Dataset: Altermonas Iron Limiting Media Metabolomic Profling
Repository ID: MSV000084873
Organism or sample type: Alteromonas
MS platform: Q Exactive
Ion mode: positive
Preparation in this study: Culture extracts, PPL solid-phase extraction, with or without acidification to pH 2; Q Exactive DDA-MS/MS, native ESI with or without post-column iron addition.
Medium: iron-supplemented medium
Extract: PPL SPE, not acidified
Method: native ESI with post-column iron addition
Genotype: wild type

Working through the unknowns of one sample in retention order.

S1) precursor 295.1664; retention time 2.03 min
84.081   0.020
85.065   0.022
86.097   1.000 "C5H12N+"
102.092   0.032
120.081   0.438 "C8H10N+"
136.076   0.190 "C8H10NO+"
148.097   0.165 "C6H14NO3+"
165.055   0.044 "C9H9O3+"
165.102   0.024
182.081   0.089 "C9H12NO3+"
295.165   0.107 "C15H23N2O4+ (precursor)"
Assignment: [M+H]+ of C15H22N2O4; a weak lead is H-Leu-Tyr-OH, CC(C)CC(N)C(=O)NC(Cc1ccc(O)cc1)C(=O)O or something close to it. Likely class: Carboxylic acids and derivatives.
Possible structures for C15H22N2O4 [M+H]+ (probability): H-Leu-Tyr-OH, CC(C)CC(N)C(=O)NC(Cc1ccc(O)cc1)C(=O)O, p=0.53; Ile-Tyr, CCC(C)C(N)C(=O)NC(Cc1ccc(O)cc1)C(=O)O, p=0.11; other, p=0.36

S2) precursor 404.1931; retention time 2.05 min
84.045   0.044 "C4H6NO+"
110.072   0.036
136.076   0.052 "C8H10NO+"
137.071   0.096 "C7H9N2O+"
153.066   0.029
153.102   0.020
156.077   0.026
165.066   0.046 "C8H9N2O2+"
178.098   0.021
181.097   0.031
193.134   0.327 "C11H17N2O+"
202.086   0.019
206.093   0.019
221.129   0.939 "C12H17N2O2+"
245.103   0.020
249.124   0.246 "C13H17N2O3+"
344.161   0.042 "C18H22N3O4+ (loss of CH4N2O)"
345.145   0.151 "C18H21N2O5+ (loss of CH5N3)"
358.187   0.053 "C18H24N5O3+ (loss of CH2O2)"
404.193   1.000 "C19H26N5O5+ (precursor)"
Assignment: C19H26N5O5+; most likely C19H25N5O5 as [M+H]+. No structure assigned.

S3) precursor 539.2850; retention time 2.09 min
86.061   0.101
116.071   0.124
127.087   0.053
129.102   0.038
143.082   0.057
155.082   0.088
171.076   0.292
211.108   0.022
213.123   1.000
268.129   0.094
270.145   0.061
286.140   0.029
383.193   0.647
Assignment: Fragments with one fitting formula: 171.076 C7H11N2O3+, 155.082 C7H11N2O2+, 143.082 C6H11N2O2+, 127.087 C6H11N2O+, 116.071 C5H10NO2+, 86.061 C4H8NO+.

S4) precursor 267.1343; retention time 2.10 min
84.045   0.044 "C4H6NO+"
84.081   0.022
101.071   0.039
120.081   0.680 "C8H10N+"
149.060   0.020
158.096   0.022
163.123   0.081 "C10H15N2+"
164.127   0.169
166.086   1.000 "C9H12NO2+"
176.107   0.028
203.118   0.056 "C12H15N2O+ (loss of CH2O2 + H2O)"
208.116   0.021
221.128   0.218 "C12H17N2O2+ (loss of CH2O2)"
249.123   0.069 "C13H17N2O3+ (loss of H2O)"
267.134   0.243 "C13H19N2O4+ (precursor)"
Assignment: [M+H]+ of C13H18N2O4; probably H-Thr-Phe-OH, CC(O)C(N)C(=O)NC(Cc1ccccc1)C(=O)O or a near isomer. Likely class: Carboxylic acids and derivatives.
Possible structures for C13H18N2O4 [M+H]+ (probability): H-Thr-Phe-OH, CC(O)C(N)C(=O)NC(Cc1ccccc1)C(=O)O, p=0.85; other, p=0.15

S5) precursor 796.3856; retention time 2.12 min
86.061   0.456 "C4H8NO+"
115.087   0.086 "C5H11N2O+"
116.071   0.091 "C5H10NO2+"
127.087   0.384 "C6H11N2O+"
143.082   0.102 "C6H11N2O2+"
155.082   0.542 "C7H11N2O2+"
157.097   0.160 "C7H13N2O2+"
169.134   0.236 "C9H17N2O+"
171.077   0.396 "C7H11N2O3+"
173.093   0.069 "C7H13N2O3+"
181.061   0.079 "C8H9N2O3+"
185.092   0.109 "C8H13N2O3+"
187.072   0.056
197.128   0.149 "C10H17N2O2+"
199.108   0.069 "C9H15N2O3+"
224.103   0.066 "C10H14N3O3+"
226.155   0.081 "C11H20N3O2+"
227.103   0.178 "C10H15N2O4+"
229.118   0.341 "C10H17N2O4+"
242.114   0.060
254.150   0.120 "C12H20N3O3+"
266.114   0.113 "C12H16N3O4+"
268.130   0.126 "C12H18N3O4+"
272.161   0.155 "C12H22N3O4+"
284.124   0.209 "C12H18N3O5+"
286.140   0.180 "C12H20N3O5+"
298.141   0.062
329.183   0.092
351.167   0.146
397.170   0.116
399.188   0.214
468.210   0.076
525.230   0.060
555.278   0.071
612.298   0.144 "C26H42N7O10+"
796.384   1.000 "C34H54N9O13+ (precursor)"
Assignment: Tentative composition C34H54N9O13+. This ion alone may not settle the call.

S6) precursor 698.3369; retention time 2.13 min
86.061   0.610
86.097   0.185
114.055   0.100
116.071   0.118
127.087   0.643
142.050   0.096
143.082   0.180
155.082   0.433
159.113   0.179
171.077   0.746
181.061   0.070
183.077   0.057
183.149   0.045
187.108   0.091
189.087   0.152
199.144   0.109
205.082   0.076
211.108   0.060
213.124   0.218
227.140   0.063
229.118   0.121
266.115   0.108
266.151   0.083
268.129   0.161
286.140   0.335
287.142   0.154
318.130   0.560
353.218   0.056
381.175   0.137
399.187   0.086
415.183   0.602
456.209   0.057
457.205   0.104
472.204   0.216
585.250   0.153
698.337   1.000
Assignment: Fragments with one fitting formula: 171.077 C7H11N2O3+, 159.113 C7H15N2O2+, 155.082 C7H11N2O2+, 143.082 C6H11N2O2+, 142.050 C6H8NO3+, 127.087 C6H11N2O+, 116.071 C5H10NO2+, 114.055 C5H8NO2+, 86.097 C5H12N+, 86.061 C4H8NO+.

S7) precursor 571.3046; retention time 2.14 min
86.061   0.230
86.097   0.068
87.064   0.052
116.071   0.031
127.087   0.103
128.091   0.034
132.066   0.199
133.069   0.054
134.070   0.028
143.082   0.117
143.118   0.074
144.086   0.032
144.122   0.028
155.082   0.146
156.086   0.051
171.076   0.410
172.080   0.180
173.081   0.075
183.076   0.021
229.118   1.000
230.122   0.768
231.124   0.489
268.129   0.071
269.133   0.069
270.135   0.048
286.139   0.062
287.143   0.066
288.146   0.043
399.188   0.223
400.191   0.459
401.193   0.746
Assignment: Fragments with one fitting formula: 171.076 C7H11N2O3+, 155.082 C7H11N2O2+, 143.118 C7H15N2O+, 143.082 C6H11N2O2+, 132.066 C5H10NO3+, 127.087 C6H11N2O+, 86.097 C5H12N+, 86.061 C4H8NO+.

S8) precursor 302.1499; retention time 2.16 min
84.081   0.109 "C5H10N+"
86.061   0.010
86.097   0.156 "C5H12N+"
110.072   0.012
115.087   0.012
120.081   0.014
125.071   0.055 "C6H9N2O+"
126.092   0.192 "C7H12NO+"
130.065   0.013
132.102   0.023 "C6H14NO2+"
142.087   0.011
143.118   0.151 "C7H15N2O+"
144.081   0.008
146.060   0.036 "C9H8NO+"
157.134   0.153
158.096   0.016 "C11H12N+"
159.092   0.042 "C10H11N2+"
171.113   0.054 "C8H15N2O2+"
172.051   0.031 "C9H6N3O+"
185.129   0.042
186.067   0.010
188.071   0.391 "C11H10NO2+"
189.124   0.009
201.099   0.013
203.139   0.011
205.097   0.337 "C11H13N2O2+ (loss of C5H7NO)"
238.155   0.013
256.145   0.030 "C15H18N3O+ (loss of CH2O2)"
256.202   0.046
257.140   0.010
261.124   0.008
284.138   0.010
302.150   1.000 "C16H20N3O3+ (precursor)"
Assignment: [M+H]+ of C16H19N3O3; probably prolyltryptophan, O=C(O)C(Cc1c[nH]c2ccccc12)NC(=O)C1CCCN1 or a near isomer. Likely class: Carboxylic acids and derivatives.
Possible structures for C16H19N3O3 [M+H]+ (probability): prolyltryptophan, O=C(O)C(Cc1c[nH]c2ccccc12)NC(=O)C1CCCN1, p=0.70; other, p=0.30

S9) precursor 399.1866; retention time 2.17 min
84.081   0.026
86.061   0.173 "C4H8NO+"
86.097   0.033
116.071   0.047 "C5H10NO2+"
127.087   0.126 "C6H11N2O+"
132.066   0.197 "C5H10NO3+"
143.082   0.142 "C6H11N2O2+"
155.082   0.137 "C7H11N2O2+"
171.077   0.391 "C7H11N2O3+"
173.092   0.034
183.077   0.023
229.118   1.000 "C10H17N2O4+"
268.129   0.087 "C12H18N3O4+"
286.140   0.096 "C12H20N3O5+"
399.187   0.239 "C17H27N4O7+ (precursor)"
Assignment: C17H27N4O7+; most likely C17H26N4O7 as [M+H]+. No structure assigned.

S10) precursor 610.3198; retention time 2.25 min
86.097   0.033
115.087   0.041 "C5H11N2O+"
127.087   0.256 "C6H11N2O+"
132.066   0.147 "C5H10NO3+"
155.082   0.301 "C7H11N2O2+"
172.108   0.025
183.149   0.325 "C10H19N2O+"
212.103   0.179 "C9H14N3O3+"
229.118   1.000 "C10H17N2O4+"
240.134   0.030
269.125   0.065 "C11H17N4O4+"
286.140   0.199 "C12H20N3O5+"
297.192   0.131
325.187   0.056
337.187   0.022
354.214   0.113
382.209   0.086
479.261   0.066 "C22H35N6O6+"
496.277   0.054 "C23H38N5O7+"
610.321   0.134 "C27H44N7O9+ (precursor)"
Assignment: C27H44N7O9+; most likely C27H43N7O9 as [M+H]+. No structure assigned. Likely class: Polypeptides.

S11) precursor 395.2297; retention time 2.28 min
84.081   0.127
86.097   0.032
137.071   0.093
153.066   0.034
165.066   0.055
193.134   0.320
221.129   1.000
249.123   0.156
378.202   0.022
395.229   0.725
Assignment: Ranked ion formulas (unconfirmed): C19H31N4O5+ (score 0.89, explains 100%). If right, neutral C19H30N4O5, [M+H]+. If C19H31N4O5+: fragment formulas: 249.123 C13H17N2O3+, 221.129 C12H17N2O2+, 193.134 C11H17N2O+, 165.066 C8H9N2O2+, 137.071 C7H9N2O+, 84.081 C5H10N+.

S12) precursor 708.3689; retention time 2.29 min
84.045   0.155 "C4H6NO+"
86.061   0.097 "C4H8NO+"
101.071   0.313 "C4H9N2O+"
115.087   0.166 "C5H11N2O+"
116.071   0.221 "C5H10NO2+"
127.087   0.615 "C6H11N2O+"
136.076   0.079 "C8H10NO+"
155.082   0.675 "C7H11N2O2+"
169.134   0.505 "C9H17N2O+"
171.077   0.084 "C7H11N2O3+"
173.092   0.533 "C7H13N2O3+"
181.134   0.100 "C10H17N2O+"
197.129   0.203 "C10H17N2O2+"
212.103   0.078 "C9H14N3O3+"
226.119   0.220 "C10H16N3O3+"
226.154   0.080 "C9H18N6O+•"
229.120   0.140 "C11H13N6+"
236.140   0.075 "C12H18N3O2+"
248.104   0.098 "C12H14N3O3+"
254.150   0.220 "C12H20N3O3+"
265.129   0.097
266.114   0.141 "C12H16N3O4+"
283.141   0.152
286.140   0.166 "C12H20N3O5+"
311.172   0.145 "C14H23N4O4+"
323.135   0.102
337.187   0.162
340.162   0.094
369.213   0.276
422.203   0.091
426.235   0.213
519.257   0.116 "C24H35N6O7+"
536.283   0.231 "C24H38N7O7+"
576.279   0.087
593.305   0.211 "C26H41N8O8+"
708.369   1.000 "C31H50N9O10+ (precursor)"
Assignment: C31H50N9O10+; most likely C31H49N9O10 as [M+H]+. No structure assigned.

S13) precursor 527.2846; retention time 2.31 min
86.061   0.171 "C4H8NO+"
86.097   0.203 "C5H12N+"
116.071   0.412 "C5H10NO2+"
127.087   0.023
143.082   0.118 "C6H11N2O2+"
171.077   0.288 "C7H11N2O3+"
173.092   0.318 "C7H13N2O3+"
286.140   1.000 "C12H20N3O5+"
412.218   0.022
527.278   0.038 "C23H39N6O8+ (precursor)"
Assignment: Tentative composition C23H39N6O8+.

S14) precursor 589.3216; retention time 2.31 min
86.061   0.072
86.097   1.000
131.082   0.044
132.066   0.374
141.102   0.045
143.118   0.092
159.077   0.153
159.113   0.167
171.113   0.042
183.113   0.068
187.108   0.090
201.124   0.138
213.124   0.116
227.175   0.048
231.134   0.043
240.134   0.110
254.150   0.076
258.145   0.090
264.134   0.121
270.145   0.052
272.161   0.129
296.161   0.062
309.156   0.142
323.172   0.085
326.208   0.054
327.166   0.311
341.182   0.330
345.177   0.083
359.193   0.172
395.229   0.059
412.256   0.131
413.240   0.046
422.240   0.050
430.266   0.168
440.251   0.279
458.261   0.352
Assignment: Fragments with one fitting formula: 159.113 C7H15N2O2+, 159.077 C6H11N2O3+, 143.118 C7H15N2O+, 132.066 C5H10NO3+, 86.097 C5H12N+, 86.061 C4H8NO+.

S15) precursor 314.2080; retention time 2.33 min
86.097   0.023
169.134   1.000 "C9H17N2O+"
197.129   0.524 "C10H17N2O2+"
217.155   0.198 "C10H21N2O3+ (loss of C5H7NO)"
314.208   0.262 "C15H28N3O4+ (precursor)"
Assignment: [M+H]+ of C15H27N3O4; a weak lead is Pro-Val-Val, CC(C)C(NC(=O)C(NC(=O)C1CCCN1)C(C)C)C(=O)O or something close to it. Likely class: Polypeptides.
Possible structures for C15H27N3O4 [M+H]+ (probability): Pro-Val-Val, CC(C)C(NC(=O)C(NC(=O)C1CCCN1)C(C)C)C(=O)O, p=0.61; other, p=0.39

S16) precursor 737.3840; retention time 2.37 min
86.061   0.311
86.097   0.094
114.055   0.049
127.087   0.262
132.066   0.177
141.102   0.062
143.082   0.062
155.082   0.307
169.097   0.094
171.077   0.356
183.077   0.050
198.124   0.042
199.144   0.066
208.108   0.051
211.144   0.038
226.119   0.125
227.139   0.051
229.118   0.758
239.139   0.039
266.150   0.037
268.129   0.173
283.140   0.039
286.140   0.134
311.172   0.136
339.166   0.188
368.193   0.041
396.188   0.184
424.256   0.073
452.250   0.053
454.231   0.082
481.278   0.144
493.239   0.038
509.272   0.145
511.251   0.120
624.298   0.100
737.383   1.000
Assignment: Fragments with one fitting formula: 171.077 C7H11N2O3+, 169.097 C8H13N2O2+, 155.082 C7H11N2O2+, 143.082 C6H11N2O2+, 141.102 C7H13N2O+, 132.066 C5H10NO3+, 127.087 C6H11N2O+, 114.055 C5H8NO2+, 86.097 C5H12N+, 86.061 C4H8NO+.
